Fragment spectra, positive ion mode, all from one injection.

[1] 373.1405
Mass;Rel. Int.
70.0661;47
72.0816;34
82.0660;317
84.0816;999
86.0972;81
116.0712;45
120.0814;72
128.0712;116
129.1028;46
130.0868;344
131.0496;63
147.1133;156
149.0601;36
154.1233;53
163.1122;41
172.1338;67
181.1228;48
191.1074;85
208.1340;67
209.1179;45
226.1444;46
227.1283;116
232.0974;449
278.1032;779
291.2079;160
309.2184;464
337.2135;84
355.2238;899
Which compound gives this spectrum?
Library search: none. No confident formula. Small ions: 154.1233 C9H16NO+, 147.1133 C6H15N2O2+, 130.0868 C6H12NO2+, 128.0712 C6H10NO2+, 120.0814 C8H10N+, 86.0972 C5H12N+, 84.0816 C5H10N+, 82.0660 C5H8N+. Commonly read as 84.0816 (lysine or pipecolate immonium), though other structures fit. Elutes at 10.3 min.

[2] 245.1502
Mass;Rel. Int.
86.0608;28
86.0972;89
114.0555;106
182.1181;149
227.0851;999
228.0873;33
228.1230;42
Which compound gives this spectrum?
Ion formula probably C11H21N2O4+. Another ion of the same compound would help confirm this. Much of the strong signal is not assigned to this ion. Elutes at 10.3 min.

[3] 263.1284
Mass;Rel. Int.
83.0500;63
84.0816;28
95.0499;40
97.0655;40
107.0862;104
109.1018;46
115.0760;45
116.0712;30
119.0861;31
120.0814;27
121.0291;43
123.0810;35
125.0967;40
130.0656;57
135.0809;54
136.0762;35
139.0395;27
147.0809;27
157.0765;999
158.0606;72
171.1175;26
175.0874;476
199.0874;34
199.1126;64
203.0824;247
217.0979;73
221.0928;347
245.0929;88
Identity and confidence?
Ion formula C15H19O4+; adduct and structure open. A better scan would help confirm this. Much of the strong signal is not assigned to this ion. Elutes at 10.4 min.

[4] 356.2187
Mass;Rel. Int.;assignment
70.0661;361;C4H8N+
72.0817;98;C4H10N+
82.0661;45;C5H8N+
84.0452;240;C4H6NO+
84.0816;230;C5H10N+
86.0973;225;C5H12N+
110.0720;127;C5H8N3+
112.1126;128;C7H14N+
114.0669;76;C4H8N3O+
116.0712;904;C5H10NO2+
120.0814;63;C8H10N+
124.0761;120;C7H10NO+
128.0714;58;C6H10NO2+
130.0659;53;C9H8N+
130.0867;77;C6H12NO2+
140.1075;158;C8H14NO+
141.0661;55;C6H9N2O2+
156.0770;46;C6H10N3O2+
156.1389;96;C9H18NO+
169.1341;438;C9H17N2O+ (loss of C8H13NO4)
173.0927;999;C7H13N2O3+ (loss of C10H17NO2)
197.1292;355;C10H17N2O2+ (loss of C7H13NO3)
213.1605;390;C11H21N2O2+ (loss of C6H9NO3)
241.1554;155;C12H21N2O3+ (loss of C5H9NO2)
255.1711;613;C13H23N2O3+ (loss of C4H7NO2)
312.1933;45;C15H26N3O4+ (loss of C2H4O)
328.1673;48;
356.2230;65;precursor
Which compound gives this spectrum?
Ion formula probably C17H30N3O5+. Elutes at 10.4 min.

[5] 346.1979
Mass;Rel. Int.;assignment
60.0454;137;C2H6NO+
70.0661;357;C4H8N+
72.0817;322;C4H10N+
74.0610;341;C3H8NO+
84.0453;95;C4H6NO+
84.0816;314;C5H10N+
86.0972;999;C5H12N+
88.0765;102;C4H10NO+
110.0720;170;C5H8N3+
116.0713;314;C5H10NO2+
120.0813;78;C8H10N+
126.0555;167;C6H8NO2+
130.0656;93;C9H8N+
132.1025;685;C6H14NO2+
144.0661;102;C6H10NO3+
146.0605;339;C9H8NO+
153.0664;225;C7H9N2O2+ (loss of C8H19NO4)
157.1340;362;C8H17N2O+ (loss of C7H11NO5)
158.0608;97;C10H8NO+ (loss of C5H20N2O5)
160.0611;108;C6H10NO4+ (loss of C9H18N2O2)
187.1448;77;C9H19N2O2+ (loss of C6H9NO4)
197.0928;187;C9H13N2O3+ (loss of C6H15NO3)
203.1400;312;C9H19N2O3+ (loss of C6H9NO3)
204.0659;98;
205.0698;123;
239.0831;78;
283.0724;163;
301.0837;158;
Best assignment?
C15H28N3O6+; most likely C15H27N3O6 as [M+H]+. No structure assigned. Elutes at 10.4 min.

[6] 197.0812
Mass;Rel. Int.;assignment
65.0395;67;C5H5+ (loss of C5H8O4)
73.0294;371;C3H5O2+ (loss of C7H8O2)
93.0343;74;C6H5O+ (loss of C4H8O3)
95.0500;61;C6H7O+ (loss of C4H6O3)
95.0863;86;C7H11+ (loss of C3H2O4)
97.0655;66;C6H9O+ (loss of C4H4O3)
109.1019;85;C8H13+ (loss of C2O4)
111.0447;92;C6H7O2+ (loss of C4H6O2)
112.1127;132;
119.0862;72;C9H11+ (loss of CH2O4)
123.0810;65;C8H11O+ (loss of C2H2O3)
125.0603;502;C7H9O2+ (loss of C3H4O2)
129.1393;172;
133.1018;94;
137.0604;71;C8H9O2+ (loss of C2H4O2)
137.0966;183;
139.0758;107;C8H11O2+ (loss of C2H2O2)
141.0552;62;C7H9O3+ (loss of C3H4O)
151.0395;999;C8H7O3+ (loss of C2H6O)
151.0754;99;C9H11O2+ (loss of CH2O2)
151.1120;62;
161.0966;70;
165.0919;59;
169.0503;61;C8H9O4+ (loss of C2H4)
179.0709;565;C10H11O3+ (loss of H2O)
179.1068;129;
191.0710;283;
197.0815;290;precursor
Identity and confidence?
Tentatively beta-Hydroxypropiovanillone, COc1cc(C(=O)CCO)ccc1O or a related isomer (C10H12O4, [M+H]+). Elutes at 10.4 min.
Candidates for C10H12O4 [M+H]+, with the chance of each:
  beta-Hydroxypropiovanillone, COc1cc(C(=O)CCO)ccc1O (0.47)
  2,4'-dihydroxy-3'-methoxypropiophenone, COc1cc(C(=O)C(C)O)ccc1O (0.03)
  something else (0.50)

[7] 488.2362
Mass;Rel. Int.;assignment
70.0661;272;C4H8N+
72.0818;113;C4H10N+
84.0452;182;C4H6NO+
84.0816;265;C5H10N+
86.0609;280;C4H8NO+
86.0973;549;C5H12N+
88.0401;533;C3H6NO2+
101.0717;215;C4H9N2O+
110.0720;131;C5H8N3+
114.0556;999;C5H8NO2+
116.0712;142;C5H10NO2+
129.0665;140;C5H9N2O2+
130.0868;71;C6H12NO2+
132.1025;139;C6H14NO2+
133.0614;975;C4H9N2O3+
197.1294;223;C10H17N2O2+
209.0567;154;C9H9N2O4+
226.0830;276;C9H12N3O4+
227.0670;149;C9H11N2O5+
229.0828;467;C9H13N2O5+
242.1509;317;C11H20N3O3+
243.1348;459;C11H19N2O4+
244.0937;583;C9H14N3O5+
246.1096;148;C9H16N3O5+
281.1144;118;C13H17N2O5+
294.1457;89;C14H20N3O4+ (loss of C6H14N2O5)
298.1411;368;C13H20N3O5+ (loss of C7H14N2O4)
358.1620;104;C15H24N3O7+ (loss of C5H10N2O2)
Which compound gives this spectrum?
C20H34N5O9+; most likely C20H33N5O9 as [M+H]+. No structure assigned. Class: Carboxylic acids and derivatives. Elutes at 10.4 min.

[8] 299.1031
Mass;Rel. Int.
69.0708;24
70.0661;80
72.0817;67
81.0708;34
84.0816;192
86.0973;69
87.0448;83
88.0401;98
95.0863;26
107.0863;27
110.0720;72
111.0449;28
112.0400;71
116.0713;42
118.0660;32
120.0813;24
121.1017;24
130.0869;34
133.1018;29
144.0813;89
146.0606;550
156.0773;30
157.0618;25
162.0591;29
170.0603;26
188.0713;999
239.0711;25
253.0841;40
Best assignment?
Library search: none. Candidate ion formulas, none certain: C16H15N2O4+ 0.72. If right, neutral C16H14N2O4, [M+H]+. If C16H15N2O4+: main product ions: 188.0713 C11H10NO2+, 146.0606 C9H8NO+, 144.0813 C10H10N+, 112.0400 C5H6NO2+, 88.0401 C3H6NO2+, 87.0448 C4H7O2+, 70.0661 C4H8N+. Elutes at 10.4 min.

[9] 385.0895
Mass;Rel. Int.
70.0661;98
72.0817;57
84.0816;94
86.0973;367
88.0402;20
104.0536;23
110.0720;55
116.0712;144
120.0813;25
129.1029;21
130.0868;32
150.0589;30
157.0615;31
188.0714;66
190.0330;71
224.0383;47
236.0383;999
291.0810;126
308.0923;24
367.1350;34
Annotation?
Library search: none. Candidate ion formulas, none certain: C16H21N2O5S2+ 0.56. If right, neutral C16H20N2O5S2, [M+H]+. If C16H21N2O5S2+: fragment formulas: 291.0810 C14H15N2O3S+, 236.0383 C11H10NO3S+, 224.0383 C10H10NO3S+, 190.0330 C10H8NOS+, 188.0714 C11H10NO2+, 116.0712 C5H10NO2+, 86.0973 C5H12N+, 84.0816 C5H10N+, 72.0817 C4H10N+, 70.0661 C4H8N+. Elutes at 10.4 min.

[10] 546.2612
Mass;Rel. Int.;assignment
70.0660;999;C4H8N+
72.0816;46;C4H10N+
84.0815;29;
86.0971;138;C5H12N+
110.0718;34;
116.0711;28;
127.0870;60;C6H11N2O+
155.0818;454;C7H11N2O2+
156.0765;22;
162.0224;52;C5H8NO3S+
173.0925;31;
175.1081;55;C7H15N2O3+
205.0979;36;
208.0973;21;
229.1004;26;
247.1116;187;
254.1501;23;
272.1610;745;C12H22N3O4+
464.2773;28;
What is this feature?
Ion formula probably C23H40N5O8S+. This spectrum alone may not be enough to confirm it. Elutes at 10.4 min.

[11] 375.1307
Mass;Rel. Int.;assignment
57.0345;49;C3H5O+
69.0344;55;C4H5O+
70.0661;112;C4H8N+
72.0817;108;C4H10N+
73.0294;146;C3H5O2+
84.0816;181;C5H10N+
85.0293;96;C4H5O2+
85.0656;40;
86.0973;187;C5H12N+
95.0499;122;C6H7O+
95.0863;40;C7H11+
97.0292;275;C5H5O2+
110.0720;52;C5H8N3+
115.0396;99;C5H7O3+
116.0712;69;C5H10NO2+
121.1018;54;C9H13+
128.0712;64;C6H10NO2+
130.0868;59;C6H12NO2+
142.0868;41;C7H12NO2+
172.1125;40;C12H14N+
177.1644;53;
216.1239;136;
243.0884;999;C12H11N4O2+ (loss of C5H8O4)
285.0993;216;C14H13N4O3+ (loss of C3H6O3)
315.1723;51;
339.1100;97;C17H15N4O4+ (loss of 2 H2O)
357.1203;406;C17H17N4O5+ (loss of H2O)
375.1296;349;precursor
Identity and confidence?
C17H19N4O6+; most likely C17H18N4O6 as [M+H]+. No structure assigned. Elutes at 10.4 min.
Candidates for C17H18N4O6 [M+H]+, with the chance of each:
  Vitamin B2 aldehyde, Cc1cc2nc3c(=O)[nH]c(=O)nc-3n(CC(O)C(O)C(O)C=O)c2cc1C (0.30)
  Cc1cc2nc3c(=O)[nH]c(=O)nc-3n(CC3OC(O)C(O)C3O)c2cc1C (0.14)
  something else (0.56)

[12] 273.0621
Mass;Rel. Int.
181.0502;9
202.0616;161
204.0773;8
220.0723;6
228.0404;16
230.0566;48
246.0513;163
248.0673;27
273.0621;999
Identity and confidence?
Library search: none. Candidate ion formulas, none certain: C12H9N4O4+ 0.80. If right, neutral C12H8N4O4, [M+H]+. If C12H9N4O4+: fragments: 246.0513 C11H8N3O4+, 230.0566 C11H8N3O3+, 202.0616 C10H8N3O2+. Losses from the precursor: HCN to 246.0513, HNCO to 230.0566. Elutes at 10.4 min.

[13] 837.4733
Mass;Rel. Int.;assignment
70.0660;136;C4H8N+
72.0817;121;C4H10N+
74.0609;55;C3H8NO+
86.0972;44;C5H12N+
98.0608;29;
116.0712;21;
126.0555;74;C6H8NO2+
167.1185;25;
169.1341;91;C9H17N2O+
181.0978;28;
195.0773;41;C9H11N2O3+
195.1136;70;C10H15N2O2+
197.1292;227;C10H17N2O2+
213.0879;42;C9H13N2O4+
217.1554;54;C10H21N2O3+
278.1146;51;C13H16N3O4+
294.1823;123;C15H24N3O3+
296.1252;314;C13H18N3O5+
312.1929;88;C15H26N3O4+
314.1358;111;C13H20N3O6+
314.2084;269;C15H28N3O4+
409.2093;21;
411.2614;999;
412.2646;28;
Annotation?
Ion formula probably C39H65N8O12+. Elutes at 10.4 min.

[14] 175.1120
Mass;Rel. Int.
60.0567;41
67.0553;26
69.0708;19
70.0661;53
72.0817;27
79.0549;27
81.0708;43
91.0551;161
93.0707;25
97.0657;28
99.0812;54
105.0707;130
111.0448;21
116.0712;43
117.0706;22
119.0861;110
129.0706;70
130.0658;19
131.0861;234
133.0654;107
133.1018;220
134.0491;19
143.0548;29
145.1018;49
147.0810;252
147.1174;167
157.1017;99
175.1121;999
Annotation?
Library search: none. No confident formula. Losses from the precursor: CO to 147.1174, C2H4 to 147.0810, C2H2O to 133.1018, C3H6 to 133.0654. Small ions: 157.1017 C12H13+, 147.1174 C11H15+, 145.1018 C11H13+, 133.1018 C10H13+, 131.0861 C10H11+, 130.0658 C9H8N+, 129.0706 C10H9+, 119.0861 C9H11+, 117.0706 C9H9+, 105.0707 C8H9+, 99.0812 C6H11O+, 97.0657 C6H9O+, 93.0707 C7H9+, 91.0551 C7H7+, 81.0708 C6H9+, 79.0549 C6H7+, 69.0708 C5H9+, 67.0553 C5H7+. Commonly read as 91.0551 (benzyl or tropylium), though other structures fit. Elutes at 10.4 min.

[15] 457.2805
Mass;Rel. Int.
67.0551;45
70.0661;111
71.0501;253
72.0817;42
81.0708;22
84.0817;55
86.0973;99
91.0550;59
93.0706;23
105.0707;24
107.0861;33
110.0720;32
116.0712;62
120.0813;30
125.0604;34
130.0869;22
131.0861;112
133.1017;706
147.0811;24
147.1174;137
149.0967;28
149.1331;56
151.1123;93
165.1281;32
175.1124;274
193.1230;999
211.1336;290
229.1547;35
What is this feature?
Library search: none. No confident formula. Small ions: 149.1331 C11H17+, 147.1174 C11H15+, 133.1017 C10H13+, 131.0861 C10H11+, 116.0712 C5H10NO2+, 91.0550 C7H7+, 86.0973 C5H12N+, 84.0817 C5H10N+, 71.0501 C4H7O+, 70.0661 C4H8N+. Elutes at 10.4 min.

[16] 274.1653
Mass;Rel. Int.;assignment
70.0660;107;C4H8N+
74.0245;32;
84.0816;49;C5H10N+ (loss of C8H14O5)
86.0608;27;
86.0972;26;
87.0448;94;C4H7O2+ (loss of C9H17NO3)
104.0536;110;
112.0763;102;C6H10NO+ (loss of C7H14O4)
114.0555;492;C5H8NO2+ (loss of C8H16O3)
116.0712;570;C5H10NO2+ (loss of C8H14O3)
130.0866;29;
142.0503;737;C6H8NO3+ (loss of C7H16O2)
160.0608;999;C6H10NO4+ (loss of C7H14O)
182.1183;49;C10H16NO2+ (loss of C3H8O3)
202.0618;82;
203.0653;338;
228.1023;33;
228.1237;49;C11H18NO4+ (loss of C2H6O)
228.1603;50;C12H22NO3+ (loss of CH2O2)
229.0439;31;
231.0600;134;
246.0516;44;
247.0550;384;
249.0709;82;
256.1556;25;
274.1635;90;precursor
Identity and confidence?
C13H24NO5+; most likely C13H23NO5 as [M+H]+. No structure assigned. Elutes at 10.4 min.

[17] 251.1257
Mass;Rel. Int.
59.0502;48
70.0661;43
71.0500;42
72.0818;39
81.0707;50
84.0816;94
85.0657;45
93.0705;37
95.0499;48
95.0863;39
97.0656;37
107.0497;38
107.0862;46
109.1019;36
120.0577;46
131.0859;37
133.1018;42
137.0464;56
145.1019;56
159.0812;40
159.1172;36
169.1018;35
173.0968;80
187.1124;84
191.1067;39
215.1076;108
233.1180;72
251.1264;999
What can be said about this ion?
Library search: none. No confident formula. Small ions: 137.0464 C5H5N4O+, 109.1019 C8H13+, 107.0862 C8H11+, 97.0656 C6H9O+, 95.0863 C7H11+, 95.0499 C6H7O+, 93.0705 C7H9+, 85.0657 C5H9O+, 84.0816 C5H10N+, 81.0707 C6H9+, 72.0818 C4H10N+, 71.0500 C4H7O+, 70.0661 C4H8N+, 59.0502 C3H7O+. Commonly read as 84.0816 (lysine or pipecolate immonium), 70.0661 (proline immonium), though other structures fit. Elutes at 10.4 min.

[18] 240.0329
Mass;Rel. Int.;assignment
70.0661;14;
72.0817;14;
84.0816;37;
86.0972;18;
91.0545;15;C7H7+ (loss of C3H3NO4S)
105.0704;18;C8H9+ (loss of C2HNO4S)
107.0498;39;C7H7O+ (loss of C3H3NO3S)
107.0864;21;
119.0862;24;
123.0812;23;
124.0400;41;C6H6NO2+ (loss of C4H4O2S)
133.1016;17;
135.0810;16;
147.1175;28;
165.0251;119;C8H7NOS+•
171.1514;16;
175.1116;21;
179.0709;28;
185.1494;36;
194.0279;185;C9H8NO2S+ (loss of CH2O2)
194.0822;22;
194.1176;56;
194.1544;48;
197.0454;15;
222.0227;26;C10H8NO3S+ (loss of H2O)
222.0768;17;
222.1121;34;
240.0332;999;precursor
Which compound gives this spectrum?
Ion formula probably C10H10NO4S+. A better scan would help confirm this. Elutes at 10.4 min.

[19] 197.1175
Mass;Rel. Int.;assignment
69.0344;134;C4H5O+ (loss of C7H12O2)
71.0501;149;C4H7O+ (loss of C7H10O2)
83.0500;348;C5H7O+ (loss of C6H10O2)
95.0499;139;C6H7O+ (loss of C5H10O2)
95.0863;116;C7H11+ (loss of C4H6O3)
97.0655;136;C6H9O+ (loss of C5H8O2)
107.0862;101;C8H11+ (loss of C3H6O3)
109.0654;183;C7H9O+ (loss of C4H8O2)
109.1019;280;C8H13+ (loss of C3H4O3)
112.1127;98;
113.0603;999;C6H9O2+ (loss of C5H8O)
119.0861;87;C9H11+ (loss of C2H6O3)
123.0447;227;C7H7O2+ (loss of C4H10O)
129.1392;114;
133.1017;714;C10H13+ (loss of CH2O2 + H2O)
137.0605;167;C8H9O2+ (loss of C3H8O)
137.0966;762;C9H13O+ (loss of C2H4O2)
139.0759;89;C8H11O2+ (loss of C3H6O)
141.0551;162;C7H9O3+ (loss of C4H8)
151.0395;73;
151.0759;139;C9H11O2+ (loss of C2H6O)
151.1123;123;C10H15O+ (loss of CH2O2)
161.0602;119;
161.0966;129;C11H13O+ (loss of 2 H2O)
179.0709;919;
179.1069;360;C11H15O2+ (loss of H2O)
191.0710;169;
197.1178;564;precursor
What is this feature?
C11H17O3+; most likely C11H16O3 as [M+H]+. No structure assigned. Elutes at 10.4 min.

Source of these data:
Source given for the study: C57BL/6
Acquired on: Q-Exactive
Study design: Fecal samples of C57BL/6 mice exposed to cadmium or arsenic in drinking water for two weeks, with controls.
Run details: method: nanoLC Q-Exactive positive DDA
Data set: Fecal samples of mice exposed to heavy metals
